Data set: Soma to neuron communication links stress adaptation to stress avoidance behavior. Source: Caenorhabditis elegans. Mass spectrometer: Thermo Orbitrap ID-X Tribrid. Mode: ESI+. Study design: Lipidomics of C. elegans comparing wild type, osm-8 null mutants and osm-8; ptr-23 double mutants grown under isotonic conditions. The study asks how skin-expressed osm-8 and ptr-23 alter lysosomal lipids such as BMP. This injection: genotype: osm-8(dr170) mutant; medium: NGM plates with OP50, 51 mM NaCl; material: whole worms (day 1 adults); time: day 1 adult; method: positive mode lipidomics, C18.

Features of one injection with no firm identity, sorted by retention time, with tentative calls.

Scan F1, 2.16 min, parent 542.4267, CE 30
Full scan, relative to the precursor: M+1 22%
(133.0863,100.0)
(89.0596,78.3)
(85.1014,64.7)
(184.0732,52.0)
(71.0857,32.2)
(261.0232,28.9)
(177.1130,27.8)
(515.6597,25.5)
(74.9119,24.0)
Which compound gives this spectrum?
Low-mass fragments fit 89.0596 C4H9O2+, 85.1014 C6H13+, 71.0857 C5H11+. Commonly read as 89.0596 (polyethylene glycol unit), though other structures fit. No formula scored well. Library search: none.

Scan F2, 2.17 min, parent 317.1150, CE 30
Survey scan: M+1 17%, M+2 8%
(97.0654,100.0) (C6H9O+)
(262.1561,93.2)
(267.8742,91.8)
(104.0127,82.0)
Annotation?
Ion C16H22KO4+, likely [M+K]+ of C16H22O4; structure open. Class: Benzene and substituted derivatives. Another ion of the same compound would help confirm this. Confidence 0.77.

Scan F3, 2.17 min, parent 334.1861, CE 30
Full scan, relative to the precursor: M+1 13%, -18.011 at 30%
(97.0646,100.0) (C6H9O+)
(113.0598,53.5) (C6H9O2+)
(111.0803,49.2) (C7H11O+)
(69.0700,42.6) (C5H9+)
(109.0644,37.6) (C7H9O+)
(123.0811,36.9) (C8H11O+)
(214.9331,31.9)
(173.9724,29.7)
(126.0469,28.8) (C10H6+•)
What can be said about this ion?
Tentative composition C15H28NO7+. This scan alone may not settle the call. Confidence 0.88.

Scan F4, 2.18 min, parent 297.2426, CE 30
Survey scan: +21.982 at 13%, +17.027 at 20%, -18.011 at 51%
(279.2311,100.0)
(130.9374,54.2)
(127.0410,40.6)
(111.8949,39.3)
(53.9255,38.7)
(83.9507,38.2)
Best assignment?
Tentative composition C18H33O3+. Much of the strong signal is not assigned to this ion.

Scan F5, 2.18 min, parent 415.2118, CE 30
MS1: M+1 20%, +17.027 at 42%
(119.0854,100.0) (C9H11+)
(238.0420,5.4)
(196.1974,4.7)
Annotation?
Composition C24H31O6+; not identified further. This scan alone may not settle the call. Confidence 0.96.
Candidates, with the chance of each: 0.23 Schizandrin, COc1cc2c(c(OC)c1OC)-c1c(cc(OC)c(OC)c1OC)CC(C)(O)C(C)C2 as [M+H-H2O]+ | 0.05 Dimethyldibenzylidene sorbitol, Cc1ccc(C2OC3COC(c4ccc(C)c(C)c4)OC3C(C(O)CO)O2)cc1C as [M+H]+ | 0.03 CCc1ccc(C2OC3COC(c4ccc(CC)cc4)OC3C(C(O)CO)O2)cc1 as [M+H]+ | 0.69 not listed

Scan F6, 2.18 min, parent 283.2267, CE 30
(123.1170,100.0) (C9H15+ loss of C8H16O3)
(109.1011,100.0) (C8H13+ loss of C9H18O3)
(247.2424,96.2)
(183.1749,87.0) (C12H23O+ loss of C5H8O2)
(104.9922,85.7)
(165.1634,80.8) (C12H21+ loss of C5H10O3)
(93.0978,80.6)
What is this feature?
Tentative composition C17H31O3+. Confidence 0.87. The spectrum may be mixed.

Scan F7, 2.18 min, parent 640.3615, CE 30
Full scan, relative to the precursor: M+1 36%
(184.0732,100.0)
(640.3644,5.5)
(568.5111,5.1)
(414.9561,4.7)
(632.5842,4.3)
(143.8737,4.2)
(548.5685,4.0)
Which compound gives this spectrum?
Formula candidates: C33H55NO9P+ (score 0.25, explains 49%). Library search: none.

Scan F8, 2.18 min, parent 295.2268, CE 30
(123.0802,100.0) (C8H11O+ loss of C10H20O2)
(123.1169,94.3) (C9H15+ loss of C9H16O3)
(109.1015,80.1) (C8H13+ loss of C10H18O3)
(127.1120,57.3) (C8H15O+ loss of C10H16O2)
(151.1491,51.1)
(252.2123,50.6)
(135.8319,47.9)
What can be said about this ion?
Tentative composition C18H31O3+. Confidence 0.69. The spectrum may be mixed.

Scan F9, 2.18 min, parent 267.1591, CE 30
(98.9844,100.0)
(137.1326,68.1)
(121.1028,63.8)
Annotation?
Composition C15H23O4+; not identified further. This scan alone may not settle the call. Much of the strong signal is not assigned to this ion. The spectrum may be mixed.

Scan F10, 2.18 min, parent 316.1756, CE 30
(102.0914,100.0) (C5H12NO+)
(216.1237,48.1) (C10H18NO4+ loss of C5H8O2)
(206.2050,31.6)
(66.0566,30.6)
Identity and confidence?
Tentative composition C15H26NO6+. Confidence 0.58. The spectrum may be mixed.

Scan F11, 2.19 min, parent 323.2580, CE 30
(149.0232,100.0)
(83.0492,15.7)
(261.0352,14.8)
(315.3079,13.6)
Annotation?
Tentative composition C20H35O3+. The spectrum may be mixed.

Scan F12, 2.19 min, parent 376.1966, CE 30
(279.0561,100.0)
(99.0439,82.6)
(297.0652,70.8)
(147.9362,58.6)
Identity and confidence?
Tentative composition C17H30NO8+. This scan alone may not settle the call. Much of the strong signal is not assigned to this ion. The spectrum may be mixed.

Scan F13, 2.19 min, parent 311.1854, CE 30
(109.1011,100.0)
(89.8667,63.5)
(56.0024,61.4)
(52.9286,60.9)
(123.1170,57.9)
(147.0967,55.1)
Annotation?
Tentative composition C17H27O5+. This scan alone may not settle the call. Much of the strong signal is not assigned to this ion. The spectrum may be mixed.

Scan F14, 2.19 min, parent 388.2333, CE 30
(88.1118,100.0) (C5H14N+)
(269.2475,68.2) (C17H33O2+ loss of C2HNO5)
(135.0799,66.2) (C9H11O+)
(146.8671,48.1)
Identity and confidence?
Tentative composition C19H34NO7+. Another ion of the same compound would help confirm this. Confidence 0.74. The spectrum may be mixed.

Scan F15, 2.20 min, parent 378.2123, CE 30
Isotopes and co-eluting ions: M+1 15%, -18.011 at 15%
(100.1122,100.0)
(57.0334,63.9) (C3H5O+)
(97.0644,56.2) (C6H9O+)
(99.0438,51.1) (C5H7O2+)
(101.0595,48.4) (C5H9O2+)
(95.0856,34.5) (C7H11+)
(232.0364,33.8)
(252.1712,33.3) (C15H24O3+•)
(111.0811,30.7) (C7H11O+)
(93.9326,30.6)
Best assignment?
Composition C17H32NO8+; not identified further. This scan alone may not settle the call. Confidence 0.96.

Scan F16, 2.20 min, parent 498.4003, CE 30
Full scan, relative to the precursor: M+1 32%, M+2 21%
(89.0598,100.0) (C4H9O2+)
(133.0857,78.9) (C6H13O3+)
(85.1012,58.3) (C6H13+)
(71.0856,55.7) (C5H11+)
(177.1127,48.6) (C8H17O4+)
(57.0698,37.4) (C4H9+)
(83.0855,28.1) (C6H11+)
(125.9764,25.4)
(401.2571,24.9)
Best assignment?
[M+NH4]+ of C25H52O8; a weak lead is CCCCCCCCCCCOCCOCCOCCOCCOCCOCCOCCO or something close to it. Confidence 0.52.
Candidates for C25H52O8 [M+NH4]+, with the chance of each: 0.30 CCCCCCCCCCOCC(C)OCCOCCOCCOCCOCCOCCO | 0.12 CCCCCCCCCCCOCCOCCOCCOCCOCCOCCOCCO | 0.58 not listed

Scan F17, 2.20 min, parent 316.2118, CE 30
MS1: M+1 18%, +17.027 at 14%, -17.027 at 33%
(316.2122,100.0) (C16H30NO5+ precursor)
(102.0911,49.2) (C5H12NO+)
(123.1168,33.7) (C9H15+ loss of C7H15NO5)
(216.1238,30.1)
(300.0913,21.9)
(111.0443,21.2) (C6H7O2+)
(135.1308,20.9)
(286.8319,19.7)
Identity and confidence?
Tentatively COC(=O)CCC(=O)OCCN1C(C)(C)CC(O)CC1(C)C (C16H29NO5, [M+H]+). Confidence 0.53.
Candidates for C16H29NO5 [M+H]+, with the chance of each: 0.53 COC(=O)CCC(=O)OCCN1C(C)(C)CC(O)CC1(C)C | 0.08 C=C(CC(=O)OC)OOCCN1C(C)(C)CC(O)CC1(C)C | 0.39 not listed

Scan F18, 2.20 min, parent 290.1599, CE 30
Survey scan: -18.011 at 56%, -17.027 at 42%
(169.0864,100.0) (C9H13O3+ loss of C4H11NO3)
(127.0760,74.7) (C7H11O2+ loss of C6H13NO4)
(271.2820,44.2)
(227.1292,38.3)
(123.0797,35.3) (C8H11O+ loss of C5H13NO5)
Best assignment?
Ion C13H24NO6+, likely [M+NH4]+ of C13H20O6; structure open. This scan alone may not settle the call. Confidence 0.79.

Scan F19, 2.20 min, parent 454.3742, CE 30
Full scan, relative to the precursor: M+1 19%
(85.1013,100.0) (C6H13+)
(89.0596,85.9) (C4H9O2+)
(133.0857,81.5) (C6H13O3+)
(71.0856,71.6) (C5H11+)
(57.0700,70.0) (C4H9+)
What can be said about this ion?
[M+NH4]+ of C23H48O7; a weak lead is CCCCCCCCCCCOCCOCCOCCOCCOCCOCCO or something close to it. Class: Organooxygen compounds. Confidence 0.64.
Candidates for C23H48O7 [M+NH4]+, with the chance of each: 0.64 CCCCCCCCCCCOCCOCCOCCOCCOCCOCCO | 0.36 not listed

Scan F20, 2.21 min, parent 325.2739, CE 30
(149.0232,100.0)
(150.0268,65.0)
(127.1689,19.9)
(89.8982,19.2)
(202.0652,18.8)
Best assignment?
Tentative composition C20H37O3+. This scan alone may not settle the call. The spectrum may be mixed.

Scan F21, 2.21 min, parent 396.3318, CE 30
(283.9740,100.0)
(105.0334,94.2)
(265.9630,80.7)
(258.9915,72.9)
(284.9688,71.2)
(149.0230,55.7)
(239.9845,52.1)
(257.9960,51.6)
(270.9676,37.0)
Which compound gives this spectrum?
Composition C20H46NO6+; not identified further. This scan alone may not settle the call. Much of the strong signal is not assigned to this ion. The spectrum may be mixed.

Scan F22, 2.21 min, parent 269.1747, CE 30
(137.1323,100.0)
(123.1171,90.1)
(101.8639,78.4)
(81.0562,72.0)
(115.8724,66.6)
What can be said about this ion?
Tentative composition C15H25O4+. Much of the strong signal is not assigned to this ion. The spectrum may be mixed.

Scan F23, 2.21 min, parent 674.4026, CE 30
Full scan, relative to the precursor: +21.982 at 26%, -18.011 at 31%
(184.0733,100.0) (C5H15NO4P+)
(89.0600,9.7)
(674.4026,6.4) (C34H61NO10P+ precursor)
(133.0863,5.4)
(86.0963,4.6) (C5H12N+)
(155.1775,3.9)
(540.7123,3.6)
(214.2093,3.5)
(267.1375,3.3)
What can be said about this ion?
Likely the lipid PS 28:3 (C34H60NO10P, [M+H]+). Confidence 0.72.

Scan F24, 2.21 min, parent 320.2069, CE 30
(149.0236,100.0) (C8H5O3+ loss of C7H25NO3)
(209.9937,34.0)
(277.2552,33.5)
(99.0433,31.2) (C5H7O2+)
Annotation?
Composition C15H30NO6+; not identified further. This scan alone may not settle the call. Confidence 0.93. The spectrum may be mixed.

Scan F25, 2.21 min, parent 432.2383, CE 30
(119.0854,100.0) (C9H11+)
(135.0809,46.3) (C9H11O+)
(88.1119,41.1) (C5H14N+)
(210.2226,40.4)
(84.8920,31.6)
(195.9634,28.2)
Which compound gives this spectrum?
Tentative composition C24H34NO6+. This scan alone may not settle the call. Confidence 0.78. The spectrum may be mixed.

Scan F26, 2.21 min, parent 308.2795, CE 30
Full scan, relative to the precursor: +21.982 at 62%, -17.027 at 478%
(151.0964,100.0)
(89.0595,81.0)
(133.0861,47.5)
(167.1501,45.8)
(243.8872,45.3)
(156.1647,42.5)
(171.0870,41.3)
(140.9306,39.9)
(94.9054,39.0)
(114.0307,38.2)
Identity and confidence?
Tentative composition C16H38NO4+. Another ion of the same compound would help confirm this.

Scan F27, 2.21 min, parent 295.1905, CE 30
(123.1169,100.0) (C9H15+ loss of C8H12O4)
(127.1114,69.8) (C8H15O+ loss of C9H12O3)
(109.1009,59.7) (C8H13+ loss of C9H14O4)
(123.0797,58.9) (C8H11O+ loss of C9H16O3)
(136.1221,54.6)
(213.2288,53.5)
(111.0808,51.3) (C7H11O+ loss of C10H16O3)
(169.8105,48.0)
(60.9790,46.2)
What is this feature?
Tentative composition C17H27O4+. Confidence 0.65. The spectrum may be mixed.

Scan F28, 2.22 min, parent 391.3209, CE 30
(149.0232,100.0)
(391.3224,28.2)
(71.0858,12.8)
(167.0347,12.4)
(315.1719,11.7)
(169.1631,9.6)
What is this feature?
Ion C25H43O3+, likely [M+H]+ of C25H42O3; structure open. The spectrum may be mixed.

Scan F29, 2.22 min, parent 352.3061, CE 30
(74.0964,100.0)
(89.0601,17.0)
(195.1220,16.7) (C8H19O5+ loss of C10H23N)
(95.0856,13.6) (C7H11+)
(246.9179,12.6)
(63.0445,11.6) (C2H7O2+)
(199.1654,11.4)
(172.1284,11.1)
Identity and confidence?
Composition C18H42NO5+; not identified further. This scan alone may not settle the call. Confidence 0.97. The spectrum may be mixed.

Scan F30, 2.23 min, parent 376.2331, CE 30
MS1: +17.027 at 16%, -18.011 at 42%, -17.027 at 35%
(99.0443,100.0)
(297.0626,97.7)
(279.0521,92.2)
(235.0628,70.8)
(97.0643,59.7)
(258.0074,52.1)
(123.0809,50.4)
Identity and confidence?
Tentative composition C18H34NO7+. This scan alone may not settle the call. Much of the strong signal is not assigned to this ion.
